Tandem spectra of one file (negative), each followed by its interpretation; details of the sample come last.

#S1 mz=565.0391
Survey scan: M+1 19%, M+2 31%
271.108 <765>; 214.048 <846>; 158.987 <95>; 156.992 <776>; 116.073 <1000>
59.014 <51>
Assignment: Low-mass fragments fit 116.073 C5H10NO2-, 59.014 C2H3O2-. Formula candidates: C16H24ClN2O14P2-, score 0.17. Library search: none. RT = 4.9 min

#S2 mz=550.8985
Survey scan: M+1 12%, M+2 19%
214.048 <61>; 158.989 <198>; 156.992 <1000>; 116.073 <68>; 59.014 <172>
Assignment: Low-mass fragments fit 116.073 C5H10NO2-, 59.014 C2H3O2-. Formula: undetermined. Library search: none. RT = 4.9 min

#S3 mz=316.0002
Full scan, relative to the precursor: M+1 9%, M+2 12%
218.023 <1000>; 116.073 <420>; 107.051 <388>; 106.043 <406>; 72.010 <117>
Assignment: Precursor loses H3PO4 to 218.023. Low-mass fragments fit 107.051 C7H7O-, 72.010 C2H2NO2-. Formula candidates: C7H12NO9P2-, score 0.24. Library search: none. RT = 4.9 min

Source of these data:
Organism: Homo sapiens
Acquired on: ABI Sciex 6600 TripleTOF
Genotype: wild type
Material: Cultured cells
Strain: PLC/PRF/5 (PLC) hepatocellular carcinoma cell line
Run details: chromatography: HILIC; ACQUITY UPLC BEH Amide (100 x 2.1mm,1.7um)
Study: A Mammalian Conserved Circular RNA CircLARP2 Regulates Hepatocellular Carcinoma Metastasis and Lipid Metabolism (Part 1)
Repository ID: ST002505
